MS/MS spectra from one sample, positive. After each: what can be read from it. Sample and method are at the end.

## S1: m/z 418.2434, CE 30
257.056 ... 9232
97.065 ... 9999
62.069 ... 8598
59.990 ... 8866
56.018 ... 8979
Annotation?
Tentative composition C20H36NO8+. This scan alone may not settle the call. Some main peaks are unassigned, so the spectrum may be mixed. The spectrum may be mixed. Eluted at 2.2 min.

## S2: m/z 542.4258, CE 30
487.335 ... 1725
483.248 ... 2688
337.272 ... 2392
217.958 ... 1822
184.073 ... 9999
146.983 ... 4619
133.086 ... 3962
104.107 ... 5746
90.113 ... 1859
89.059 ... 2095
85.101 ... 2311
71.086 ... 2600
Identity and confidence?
By mass alone: 133.086 C6H13O3+, 104.107 C5H14NO+, 89.059 C4H9O2+, 85.101 C6H13+, 71.086 C5H11+. Often a marker: 133.086 (polyethylene glycol unit), 104.107 (choline), 89.059 (polyethylene glycol unit); isomers are possible. Eluted at 2.2 min.

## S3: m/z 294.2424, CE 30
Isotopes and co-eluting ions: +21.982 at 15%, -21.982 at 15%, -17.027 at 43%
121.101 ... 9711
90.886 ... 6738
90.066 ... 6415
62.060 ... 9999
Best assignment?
Tentative composition C18H32NO2+. Confidence 0.70. Eluted at 2.2 min.
Peaks: 121.101 C9H13+ (loss of C9H19NO2); 62.060 C2H8NO+

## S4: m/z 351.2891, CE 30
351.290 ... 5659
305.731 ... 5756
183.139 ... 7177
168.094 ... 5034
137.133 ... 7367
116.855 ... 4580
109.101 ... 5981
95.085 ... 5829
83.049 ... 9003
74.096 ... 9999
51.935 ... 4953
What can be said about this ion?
Tentative composition C22H39O3+. This scan alone may not settle the call. The spectrum may be mixed. Eluted at 2.2 min.

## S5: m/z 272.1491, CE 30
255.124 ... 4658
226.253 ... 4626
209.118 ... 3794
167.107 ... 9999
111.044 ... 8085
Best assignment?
Tentative composition C13H22NO5+. Confidence 0.83. The spectrum may be mixed. Eluted at 2.2 min.
Peaks: 209.118 C12H17O3+ (loss of CH5NO2); 167.107 C10H15O2+ (loss of C3H7NO3); 111.044 C6H7O2+ (loss of C7H15NO3)

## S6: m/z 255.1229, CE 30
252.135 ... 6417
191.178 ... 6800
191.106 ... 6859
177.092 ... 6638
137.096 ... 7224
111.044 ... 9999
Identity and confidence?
Tentative composition C13H19O5+. This scan alone may not settle the call. Confidence 0.80. The spectrum may be mixed. Eluted at 2.2 min.
Peaks: 191.106 C12H15O2+ (loss of CH2O2 + H2O); 137.096 C9H13O+ (loss of C4H6O4); 111.044 C6H7O2+ (loss of C7H12O3)

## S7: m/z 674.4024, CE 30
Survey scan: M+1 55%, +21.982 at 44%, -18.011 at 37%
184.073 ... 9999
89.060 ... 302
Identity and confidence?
Probably PS 28:3, C34H60NO10P, as [M+H]+. Confidence 0.73. Eluted at 2.2 min.
Peaks: 184.073 C5H15NO4P+

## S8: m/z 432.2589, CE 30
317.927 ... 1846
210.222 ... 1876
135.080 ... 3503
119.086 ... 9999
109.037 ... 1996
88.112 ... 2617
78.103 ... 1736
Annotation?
Tentative formulas, best first: C21H38NO8+ (55% of fragment height). Under C21H38NO8+: fragment formulas: 210.222 C14H28N+, 135.080 C9H11O+, 119.086 C9H11+. The spectrum may be mixed. Eluted at 2.2 min.

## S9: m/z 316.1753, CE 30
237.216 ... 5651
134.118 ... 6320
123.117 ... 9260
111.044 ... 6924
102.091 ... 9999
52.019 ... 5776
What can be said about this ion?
Tentative composition C15H26NO6+. Confidence 0.52. The spectrum may be mixed. Eluted at 2.2 min.
Peaks: 134.118 C6H16NO2+ (loss of C9H10O4); 123.117 C9H15+ (loss of C6H11NO6); 111.044 C6H7O2+; 102.091 C5H12NO+; 52.019 C3H2N+

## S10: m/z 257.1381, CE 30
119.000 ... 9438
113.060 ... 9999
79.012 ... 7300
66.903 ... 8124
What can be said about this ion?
Tentative composition C13H21O5+. Another ion of the same compound would help confirm this. Some main peaks are unassigned, so the spectrum may be mixed. The spectrum may be mixed. Eluted at 2.2 min.

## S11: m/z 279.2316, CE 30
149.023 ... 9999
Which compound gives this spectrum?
Composition C18H31O2+; not identified further. This scan alone may not settle the call. Some main peaks are unassigned, so the spectrum may be mixed. The spectrum may be mixed. Eluted at 2.2 min.

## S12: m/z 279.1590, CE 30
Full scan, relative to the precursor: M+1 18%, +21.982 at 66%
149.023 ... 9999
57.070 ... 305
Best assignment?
[M+H]+ of C16H22O4; a weak lead is Dibutyl phthalate, CCCCOC(=O)c1ccccc1C(=O)OCCCC or something close to it. Confidence 0.64. Eluted at 2.2 min.
Peaks: 149.023 C8H5O3+ (loss of C8H18O)
Candidates for C16H22O4 [M+H]+, with the chance of each: Dibutyl phthalate, CCCCOC(=O)c1ccccc1C(=O)OCCCC, p=43%; Butyl isobutyl phthalate, CCCCOC(=O)c1ccccc1C(=O)OCC(C)C, p=7%; Octyl hydrogen phthalate, CCCCCCCCOC(=O)c1ccccc1C(=O)O, p=6%; Diisobutyl phthalate, CC(C)COC(=O)c1ccccc1C(=O)OCC(C)C, p=4%; other, p=40%

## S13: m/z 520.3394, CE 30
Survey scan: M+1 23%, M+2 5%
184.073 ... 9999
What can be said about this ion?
Probably LPC 18:2, C26H50NO7P, as [M+H]+. Confidence 0.84. Eluted at 2.2 min.
Peaks: 184.073 C5H15NO4P+

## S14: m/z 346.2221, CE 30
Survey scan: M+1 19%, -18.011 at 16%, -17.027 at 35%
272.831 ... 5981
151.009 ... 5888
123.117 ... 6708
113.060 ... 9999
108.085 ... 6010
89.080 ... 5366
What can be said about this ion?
Tentative composition C17H32NO6+. This scan alone may not settle the call. Eluted at 2.2 min.

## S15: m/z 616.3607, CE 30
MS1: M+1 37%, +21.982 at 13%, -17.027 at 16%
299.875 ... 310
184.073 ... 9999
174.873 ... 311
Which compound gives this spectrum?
Tentative composition C31H55NO9P+. Confidence 0.58. Eluted at 2.2 min.
Peaks: 184.073 C5H15NO4P+

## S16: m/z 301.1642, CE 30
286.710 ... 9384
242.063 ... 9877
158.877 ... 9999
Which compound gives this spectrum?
Tentative composition C15H25O6+. This scan alone may not settle the call. The spectrum may be mixed. Eluted at 2.2 min.

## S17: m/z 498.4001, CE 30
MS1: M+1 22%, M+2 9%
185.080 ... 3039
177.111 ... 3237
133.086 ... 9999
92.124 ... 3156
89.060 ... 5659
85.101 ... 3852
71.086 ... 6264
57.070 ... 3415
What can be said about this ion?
[M+NH4]+ of C25H52O8; a weak lead is CCCCCCCCCCCOCCOCCOCCOCCOCCOCCOCCO or something close to it. Confidence 0.51. Eluted at 2.2 min.
Peaks: 185.080 C9H13O4+; 177.111 C8H17O4+; 133.086 C6H13O3+; 89.060 C4H9O2+; 85.101 C6H13+; 71.086 C5H11+; 57.070 C4H9+
Candidates for C25H52O8 [M+NH4]+, with the chance of each: CCCCCCCCCCOCC(C)OCCOCCOCCOCCOCCOCCO, p=30%; CCCCCCCCCCCOCCOCCOCCOCCOCCOCCOCCO, p=12%; other, p=58%

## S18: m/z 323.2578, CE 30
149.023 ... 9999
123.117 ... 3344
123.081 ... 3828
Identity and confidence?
Tentative composition C20H35O3+. The spectrum may be mixed. Eluted at 2.2 min.

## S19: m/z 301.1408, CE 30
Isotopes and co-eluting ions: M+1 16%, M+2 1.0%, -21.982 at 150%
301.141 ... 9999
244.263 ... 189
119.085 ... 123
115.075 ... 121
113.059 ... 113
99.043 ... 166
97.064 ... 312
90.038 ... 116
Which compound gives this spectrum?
[M+Na]+ of C16H22O4; a weak lead is Dibutyl phthalate, CCCCOC(=O)c1ccccc1C(=O)OCCCC or something close to it. This scan alone may not settle the call. Confidence 0.56. Eluted at 2.3 min.
Peaks: 301.141 C16H22NaO4+ precursor; 119.085 C9H11+ (loss of C7H11NaO4); 115.075 C6H11O2+ (loss of C10H11NaO2); 113.059 C6H9O2+ (loss of C10H13NaO2); 99.043 C5H7O2+; 97.064 C6H9O+
Candidates for C16H22O4 [M+Na]+, with the chance of each: Dibutyl phthalate, CCCCOC(=O)c1ccccc1C(=O)OCCCC, p=24%; Dibutyl terephthalate, CCCCOC(=O)c1ccc(C(=O)OCCCC)cc1, p=3%; other, p=73%

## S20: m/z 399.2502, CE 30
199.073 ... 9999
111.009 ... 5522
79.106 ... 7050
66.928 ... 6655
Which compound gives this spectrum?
[M+H]+ of C18H39O7P, probably Tri(butoxyethyl)phosphate, CCCCOCCOP(=O)(OCCOCCCC)OCCOCCCC. Some main peaks are unassigned, so the spectrum may be mixed. The spectrum may be mixed. Eluted at 2.3 min.

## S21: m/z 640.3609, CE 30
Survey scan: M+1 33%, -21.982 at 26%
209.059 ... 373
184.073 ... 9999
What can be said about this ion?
Tentative formulas, best first: C33H55NO9P+ (74% of fragment height). Eluted at 2.3 min.

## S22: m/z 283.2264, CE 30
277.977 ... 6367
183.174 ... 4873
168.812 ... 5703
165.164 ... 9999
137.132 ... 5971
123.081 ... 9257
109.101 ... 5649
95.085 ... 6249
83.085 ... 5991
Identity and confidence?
Tentative composition C17H31O3+. Confidence 0.73. The spectrum may be mixed. Eluted at 2.3 min.
Peaks: 183.174 C12H23O+ (loss of C5H8O2); 165.164 C12H21+ (loss of C5H10O3); 137.132 C10H17+ (loss of C7H14O3); 123.081 C8H11O+ (loss of C9H20O2); 109.101 C8H13+ (loss of C9H18O3); 95.085 C7H11+ (loss of C10H20O3); 83.085 C6H11+
Candidates for C17H30O3 [M+H]+, with the chance of each: [(4E)-5,9-dimethyldeca-4,8-dienyl] 2-methylpropyl carbonate, CC(C)=CCCC(C)=CCCCOC(=O)OCC(C)C, p=11%; other, p=89%

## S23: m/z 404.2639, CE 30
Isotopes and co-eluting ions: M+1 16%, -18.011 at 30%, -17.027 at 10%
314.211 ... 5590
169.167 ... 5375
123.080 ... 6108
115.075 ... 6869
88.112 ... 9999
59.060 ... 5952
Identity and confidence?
Tentative composition C20H38NO7+. This scan alone may not settle the call. Confidence 0.86. Eluted at 2.3 min.
Peaks: 314.211 C20H28NO2+ (loss of H10O5); 123.080 C8H11O+; 115.075 C6H11O2+; 88.112 C5H14N+

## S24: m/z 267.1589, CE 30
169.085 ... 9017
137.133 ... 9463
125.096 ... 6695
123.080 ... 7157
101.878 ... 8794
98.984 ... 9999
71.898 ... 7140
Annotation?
Tentative composition C15H23O4+. Confidence 0.73. The spectrum may be mixed. Eluted at 2.3 min.
Peaks: 169.085 C9H13O3+ (loss of C6H10O); 137.133 C10H17+ (loss of C5H6O4); 125.096 C8H13O+ (loss of C7H10O3); 123.080 C8H11O+ (loss of C7H12O3)

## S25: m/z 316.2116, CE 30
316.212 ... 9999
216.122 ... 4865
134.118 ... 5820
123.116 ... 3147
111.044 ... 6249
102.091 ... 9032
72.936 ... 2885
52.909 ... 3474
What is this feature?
Tentative composition C16H30NO5+. Confidence 0.73. The spectrum may be mixed. Eluted at 2.3 min.
Peaks: 316.212 C16H30NO5+ precursor; 216.122 C10H18NO4+ (loss of C6H12O); 134.118 C6H16NO2+ (loss of C10H14O3); 123.116 C9H15+ (loss of C7H15NO5); 111.044 C6H7O2+; 102.091 C5H12NO+
Candidates for C16H29NO5 [M+H]+, with the chance of each: COC(=O)CCC(=O)OCCN1C(C)(C)CC(O)CC1(C)C, p=42%; other, p=58%

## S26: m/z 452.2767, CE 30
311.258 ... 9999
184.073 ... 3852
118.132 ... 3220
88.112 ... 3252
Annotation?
Tentative composition C21H43NO7P+. Confidence 0.82. The spectrum may be mixed. Eluted at 2.3 min.
Peaks: 311.258 C19H35O3+ (loss of C2H8NO4P); 184.073 C5H15NO4P+; 88.112 C5H14N+

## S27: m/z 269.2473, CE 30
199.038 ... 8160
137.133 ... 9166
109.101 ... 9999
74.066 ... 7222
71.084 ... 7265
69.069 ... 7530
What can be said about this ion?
Tentative composition C17H33O2+. Confidence 0.73. The spectrum may be mixed. Eluted at 2.3 min.
Peaks: 137.133 C10H17+ (loss of C7H16O2); 109.101 C8H13+ (loss of C9H20O2); 69.069 C5H9+
Candidates for C17H32O2 [M+H]+, with the chance of each: [(Z)-7-methyltetradec-1-enyl] acetate, CCCCCCCC(C)CCCCC=COC(C)=O, p=20%; other, p=80%

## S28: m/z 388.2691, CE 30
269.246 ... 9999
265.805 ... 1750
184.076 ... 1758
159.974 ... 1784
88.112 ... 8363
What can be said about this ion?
Tentative composition C20H38NO6+. Confidence 0.64. The spectrum may be mixed. Eluted at 2.3 min.
Peaks: 269.246 C17H33O2+ (loss of C3H5NO4); 184.076 C12H10NO+; 88.112 C5H14N+
Candidates for C20H34O6 [M+NH4]+, with the chance of each: TXB2, CCCCCC(O)C=CC1OC(O)CC(O)C1CC=CCCCC(=O)O, p=14%; other, p=86%

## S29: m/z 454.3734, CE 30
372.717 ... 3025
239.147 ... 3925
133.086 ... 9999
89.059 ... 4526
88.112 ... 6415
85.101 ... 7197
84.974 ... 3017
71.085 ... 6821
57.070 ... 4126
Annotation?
Tentative composition C23H52NO7+. Confidence 0.80. The spectrum may be mixed. Eluted at 2.3 min.
Peaks: 133.086 C6H13O3+; 89.059 C4H9O2+; 85.101 C6H13+; 71.085 C5H11+; 57.070 C4H9+

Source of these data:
Species: Caenorhabditis elegans
Mass spectrometer: Thermo Orbitrap ID-X Tribrid
Genotype: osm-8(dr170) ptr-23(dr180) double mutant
Time: day 1 adult
Medium: NGM plates with OP50, 51 mM NaCl
Method: positive mode lipidomics, C18
Material: whole worms (day 1 adults)
Sample: sample source: C.Elegans tissue
Project: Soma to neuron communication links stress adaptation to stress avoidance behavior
